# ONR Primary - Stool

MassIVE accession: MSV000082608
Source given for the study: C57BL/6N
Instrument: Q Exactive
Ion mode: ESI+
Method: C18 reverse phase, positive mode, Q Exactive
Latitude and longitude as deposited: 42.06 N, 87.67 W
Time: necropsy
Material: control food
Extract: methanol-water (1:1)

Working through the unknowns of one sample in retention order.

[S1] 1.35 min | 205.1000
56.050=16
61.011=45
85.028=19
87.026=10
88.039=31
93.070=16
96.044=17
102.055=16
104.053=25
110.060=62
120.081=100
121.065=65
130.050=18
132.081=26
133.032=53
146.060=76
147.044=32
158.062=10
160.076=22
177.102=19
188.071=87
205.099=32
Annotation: By mass alone: 102.055 C4H8NO2+, 88.039 C3H6NO2+, 85.028 C4H5O2+, 56.050 C3H6N+. No formula scored well. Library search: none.

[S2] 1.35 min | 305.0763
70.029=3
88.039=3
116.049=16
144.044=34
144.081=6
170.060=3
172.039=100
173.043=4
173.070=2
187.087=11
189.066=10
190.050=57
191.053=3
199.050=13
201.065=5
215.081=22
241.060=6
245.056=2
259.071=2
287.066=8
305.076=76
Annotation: [M+H]+ of C14H12N2O6; a weak lead is 2-(2-oxo-1,2-dihydroquinoline-4-carboxamido)succinic acid, O=C(O)CC(NC(=O)c1cc(O)nc2ccccc12)C(=O)O or something close to it. Likely class: Carboxylic acids and derivatives.
Peak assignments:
- 305.076 = C14H13N2O6+ precursor
- 287.066 = C14H11N2O5+
- 241.060 = C13H9N2O3+
- 215.081 = C12H11N2O2+
- 201.065 = C11H9N2O2+
- 199.050 = C11H7N2O2+
- 190.050 = C10H8NO3+
- 189.066 = C10H9N2O2+
- 187.087 = C11H11N2O+
- 172.039 = C10H6NO2+
- 144.081 = C10H10N+
- 144.044 = C9H6NO+
- 116.049 = C8H6N+
Possible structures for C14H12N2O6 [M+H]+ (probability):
- 2-(2-oxo-1,2-dihydroquinoline-4-carboxamido)succinic acid, O=C(O)CC(NC(=O)c1cc(O)nc2ccccc12)C(=O)O: 0.30
- not listed: 0.70

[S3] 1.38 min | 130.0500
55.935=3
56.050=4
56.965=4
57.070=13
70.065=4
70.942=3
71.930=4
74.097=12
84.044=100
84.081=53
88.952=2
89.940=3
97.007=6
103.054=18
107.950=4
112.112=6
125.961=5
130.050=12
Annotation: [M+H]+ of C5H7NO3; best candidate, uncertain: Pyroglutamic acid, O=C1CCC(C(=O)O)N1. Likely class: Carboxylic acids and derivatives.
Peak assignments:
- 130.050 = C5H8NO3+ precursor
- 84.044 = C4H6NO+
Possible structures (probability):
- Pyroglutamic acid, O=C1CCC(C(=O)O)N1 as [M+H]+: 0.69
- glutamic acid, NC(CCC(=O)O)C(=O)O as [M+H-H2O]+: 0.09
- not listed: 0.22

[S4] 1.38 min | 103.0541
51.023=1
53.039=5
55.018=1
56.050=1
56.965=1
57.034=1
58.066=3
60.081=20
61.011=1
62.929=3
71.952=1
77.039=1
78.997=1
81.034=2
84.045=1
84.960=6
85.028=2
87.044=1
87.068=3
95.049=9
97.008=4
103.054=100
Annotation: Composition C8H7+; not identified further.

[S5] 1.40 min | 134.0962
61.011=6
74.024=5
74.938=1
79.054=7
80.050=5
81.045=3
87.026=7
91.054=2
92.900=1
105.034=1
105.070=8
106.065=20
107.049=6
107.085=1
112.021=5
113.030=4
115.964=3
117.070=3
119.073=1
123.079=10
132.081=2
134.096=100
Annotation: Best ion formula, uncertain: C9H12N+.

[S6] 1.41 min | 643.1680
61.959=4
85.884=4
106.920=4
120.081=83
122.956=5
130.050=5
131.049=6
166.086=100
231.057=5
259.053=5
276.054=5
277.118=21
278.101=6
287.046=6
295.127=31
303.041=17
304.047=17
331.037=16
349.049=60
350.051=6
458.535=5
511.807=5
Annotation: By mass alone: 130.050 C5H8NO3+, 120.081 C8H10N+. Often a marker: 120.081 (phenylalanine immonium); isomers are possible. No formula scored well. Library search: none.

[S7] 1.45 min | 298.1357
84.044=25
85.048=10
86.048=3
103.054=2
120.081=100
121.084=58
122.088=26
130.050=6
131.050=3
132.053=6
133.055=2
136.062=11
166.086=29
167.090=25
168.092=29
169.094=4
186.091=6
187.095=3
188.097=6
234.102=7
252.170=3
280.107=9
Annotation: By mass alone: 130.050 C5H8NO3+, 120.081 C8H10N+, 84.044 C4H6NO+. Often a marker: 120.081 (phenylalanine immonium), 84.044 (glutamate or glutamine fragment); isomers are possible. No formula scored well. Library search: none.

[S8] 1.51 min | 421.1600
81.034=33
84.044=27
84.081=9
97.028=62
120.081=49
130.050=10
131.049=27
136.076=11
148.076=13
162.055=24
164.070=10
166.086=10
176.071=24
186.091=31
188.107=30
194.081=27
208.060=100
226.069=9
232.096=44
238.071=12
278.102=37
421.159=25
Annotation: Best ion formula, uncertain: C20H25N2O8+.
Peak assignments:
- 421.159 = C20H25N2O8+ precursor
- 278.102 = C14H16NO5+
- 238.071 = C11H12NO5+
- 208.060 = C10H10NO4+
- 194.081 = C10H12NO3+
- 188.107 = C12H14NO+
- 186.091 = C12H12NO+
- 176.071 = C10H10NO2+
- 166.086 = C9H12NO2+
- 164.070 = C9H10NO2+
- 162.055 = C9H8NO2+
- 148.076 = C9H10NO+
- 136.076 = C8H10NO+
- 131.049 = C9H7O+
- 130.050 = C5H8NO3+
- 120.081 = C8H10N+
- 97.028 = C5H5O2+
- 84.081 = C5H10N+
- 84.044 = C4H6NO+
- 81.034 = C5H5O+

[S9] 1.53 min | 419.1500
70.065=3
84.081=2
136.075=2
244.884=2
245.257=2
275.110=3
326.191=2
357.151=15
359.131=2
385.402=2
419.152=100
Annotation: By mass alone: 84.081 C5H10N+, 70.065 C4H8N+. Often a marker: 70.065 (proline immonium); isomers are possible. No formula scored well. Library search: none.

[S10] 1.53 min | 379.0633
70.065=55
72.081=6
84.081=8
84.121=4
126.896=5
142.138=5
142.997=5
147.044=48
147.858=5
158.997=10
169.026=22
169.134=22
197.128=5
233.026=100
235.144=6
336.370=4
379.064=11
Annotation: By mass alone: 169.134 C9H17N2O+, 84.081 C5H10N+, 72.081 C4H10N+, 70.065 C4H8N+. Often a marker: 70.065 (proline immonium); isomers are possible. No formula scored well. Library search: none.

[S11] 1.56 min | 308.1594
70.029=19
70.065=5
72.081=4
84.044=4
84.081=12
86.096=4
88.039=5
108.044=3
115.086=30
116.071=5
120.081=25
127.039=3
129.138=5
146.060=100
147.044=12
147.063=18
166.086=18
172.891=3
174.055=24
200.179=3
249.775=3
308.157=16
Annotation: By mass alone: 120.081 C8H10N+, 115.086 C5H11N2O+, 84.081 C5H10N+, 70.029 C3H4NO+. Often a marker: 120.081 (phenylalanine immonium); isomers are possible. Formula candidates: C15H22N3O4+, score 0.12. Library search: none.

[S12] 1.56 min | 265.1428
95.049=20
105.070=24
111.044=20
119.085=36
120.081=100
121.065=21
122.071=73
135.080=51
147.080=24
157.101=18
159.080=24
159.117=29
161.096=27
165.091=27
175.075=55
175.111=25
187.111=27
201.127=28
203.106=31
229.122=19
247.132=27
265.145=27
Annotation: Precursor loses H2O to 247.132, 2 H2O to 229.122, CH2O2 + H2O to 201.127, C6H10O4 to 119.085. By mass alone: 159.117 C12H15+, 157.101 C12H13+, 135.080 C9H11O+, 122.071 C6H8N3+, 121.065 C8H9O+, 120.081 C8H10N+, 119.085 C9H11+, 111.044 C6H7O2+, 105.070 C8H9+, 95.049 C6H7O+. Often a marker: 120.081 (phenylalanine immonium); isomers are possible. No formula scored well. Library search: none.

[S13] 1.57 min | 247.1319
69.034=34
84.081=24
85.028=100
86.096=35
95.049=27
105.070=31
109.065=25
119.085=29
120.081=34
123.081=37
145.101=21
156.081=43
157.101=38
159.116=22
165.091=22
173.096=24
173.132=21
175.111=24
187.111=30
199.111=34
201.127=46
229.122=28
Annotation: Precursor loses H2O to 229.122, CH2O2 to 201.127, C2H4O2 to 187.111, C2H2O3 to 173.132. By mass alone: 173.132 C13H17+, 159.116 C12H15+, 157.101 C12H13+, 145.101 C11H13+, 123.081 C8H11O+, 119.085 C9H11+, 109.065 C7H9O+, 105.070 C8H9+, 95.049 C6H7O+, 86.096 C5H12N+, 85.028 C4H5O2+, 84.081 C5H10N+, 69.034 C4H5O+. Often a marker: 86.096 (leucine or isoleucine immonium), 84.081 (lysine or pipecolate immonium); isomers are possible. No formula scored well. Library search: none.

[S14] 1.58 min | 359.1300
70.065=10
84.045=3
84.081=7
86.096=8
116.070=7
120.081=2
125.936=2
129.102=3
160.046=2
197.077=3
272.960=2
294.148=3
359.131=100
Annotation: Precursor loses C6H10O5 to 197.077. By mass alone: 129.102 C6H13N2O+, 120.081 C8H10N+, 116.070 C5H10NO2+, 86.096 C5H12N+, 84.081 C5H10N+, 84.045 C4H6NO+, 70.065 C4H8N+. Often a marker: 120.081 (phenylalanine immonium), 86.096 (leucine or isoleucine immonium), 84.081 (lysine or pipecolate immonium); isomers are possible. Formula candidates: C12H27N2O6S2+, score 0.13. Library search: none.

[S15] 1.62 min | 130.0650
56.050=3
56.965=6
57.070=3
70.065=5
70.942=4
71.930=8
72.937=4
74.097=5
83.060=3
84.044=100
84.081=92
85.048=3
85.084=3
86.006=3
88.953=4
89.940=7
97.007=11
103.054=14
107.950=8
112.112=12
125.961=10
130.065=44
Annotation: Best ion formula, uncertain: C9H8N+. May be an in-source fragment. Much of the strong signal is not assigned to this ion.

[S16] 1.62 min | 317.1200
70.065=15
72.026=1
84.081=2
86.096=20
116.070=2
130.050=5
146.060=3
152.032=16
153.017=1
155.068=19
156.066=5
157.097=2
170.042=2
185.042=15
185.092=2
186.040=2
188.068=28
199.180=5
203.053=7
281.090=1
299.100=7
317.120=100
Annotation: Precursor loses C6H10O5 to 155.068. By mass alone: 116.070 C5H10NO2+, 86.096 C5H12N+, 84.081 C5H10N+, 70.065 C4H8N+. Often a marker: 86.096 (leucine or isoleucine immonium), 70.065 (proline immonium); isomers are possible. No formula scored well. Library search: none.

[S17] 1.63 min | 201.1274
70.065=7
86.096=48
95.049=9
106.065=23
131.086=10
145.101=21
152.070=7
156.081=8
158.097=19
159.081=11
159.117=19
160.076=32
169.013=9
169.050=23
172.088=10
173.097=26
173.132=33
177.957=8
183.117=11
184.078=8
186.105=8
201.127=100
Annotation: Precursor loses H2O to 183.117, CO to 173.132, C2H4 to 173.097, C2H2O to 159.117. By mass alone: 173.132 C13H17+, 159.117 C12H15+, 158.097 C11H12N+, 156.081 C11H10N+, 145.101 C11H13+, 131.086 C10H11+, 95.049 C6H7O+. No formula scored well. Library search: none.

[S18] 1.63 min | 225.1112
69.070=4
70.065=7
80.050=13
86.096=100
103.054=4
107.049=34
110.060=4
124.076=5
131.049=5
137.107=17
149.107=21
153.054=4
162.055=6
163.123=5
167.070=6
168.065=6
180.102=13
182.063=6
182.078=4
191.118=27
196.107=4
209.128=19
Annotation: By mass alone: 168.065 C8H10NO3+, 149.107 C9H13N2+, 107.049 C7H7O+, 86.096 C5H12N+, 80.050 C5H6N+, 70.065 C4H8N+. Often a marker: 86.096 (leucine or isoleucine immonium); isomers are possible. No formula scored well. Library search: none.

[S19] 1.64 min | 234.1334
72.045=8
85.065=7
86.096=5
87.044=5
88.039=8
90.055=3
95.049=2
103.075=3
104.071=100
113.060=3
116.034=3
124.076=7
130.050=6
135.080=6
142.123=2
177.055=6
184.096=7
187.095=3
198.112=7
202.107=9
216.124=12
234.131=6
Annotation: [M+H]+ of C10H19NO5; best candidate, uncertain: Methyl pantothenate, COC(=O)CCNC(=O)C(O)C(C)(C)CO. Likely class: Carboxylic acids and derivatives.
Peak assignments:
- 234.131 = C10H20NO5+ precursor
- 202.107 = C9H16NO4+
- 198.112 = C10H16NO3+
- 184.096 = C9H14NO3+
- 135.080 = C9H11O+
- 130.050 = C5H8NO3+
- 124.076 = C7H10NO+
- 104.071 = C4H10NO2+
- 88.039 = C3H6NO2+
- 87.044 = C4H7O2+
- 86.096 = C5H12N+
- 85.065 = C5H9O+
- 72.045 = C3H6NO+
Possible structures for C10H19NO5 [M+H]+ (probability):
- Methyl pantothenate, COC(=O)CCNC(=O)C(O)C(C)(C)CO: 0.63
- not listed: 0.37

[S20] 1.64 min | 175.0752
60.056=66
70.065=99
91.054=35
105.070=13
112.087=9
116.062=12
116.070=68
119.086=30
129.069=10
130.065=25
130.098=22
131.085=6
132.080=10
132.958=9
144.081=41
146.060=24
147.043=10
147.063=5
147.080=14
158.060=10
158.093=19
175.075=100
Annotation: Precursor loses CO to 147.080. By mass alone: 131.085 C10H11+, 130.065 C9H8N+, 129.069 C10H9+, 119.086 C9H11+, 112.087 C5H10N3+, 105.070 C8H9+, 91.054 C7H7+, 70.065 C4H8N+. Often a marker: 130.065 (indole methylene), 91.054 (benzyl or tropylium), 70.065 (proline immonium); isomers are possible. No formula scored well. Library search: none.

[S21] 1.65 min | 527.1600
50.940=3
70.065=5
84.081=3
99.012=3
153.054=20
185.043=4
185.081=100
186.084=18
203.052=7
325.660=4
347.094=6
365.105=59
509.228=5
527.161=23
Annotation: By mass alone: 153.054 C8H9O3+, 70.065 C4H8N+. No formula scored well. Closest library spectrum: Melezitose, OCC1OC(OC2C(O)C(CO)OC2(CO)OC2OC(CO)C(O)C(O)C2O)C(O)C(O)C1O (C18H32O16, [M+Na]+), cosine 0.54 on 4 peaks; too weak to name it.

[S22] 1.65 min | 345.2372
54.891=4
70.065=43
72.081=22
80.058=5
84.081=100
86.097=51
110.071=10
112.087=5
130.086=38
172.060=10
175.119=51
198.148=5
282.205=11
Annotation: By mass alone: 130.086 C6H12NO2+, 112.087 C5H10N3+, 110.071 C5H8N3+, 86.097 C5H12N+, 84.081 C5H10N+, 72.081 C4H10N+, 70.065 C4H8N+. Often a marker: 86.097 (leucine or isoleucine immonium), 84.081 (lysine or pipecolate immonium), 70.065 (proline immonium); isomers are possible. No formula scored well. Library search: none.
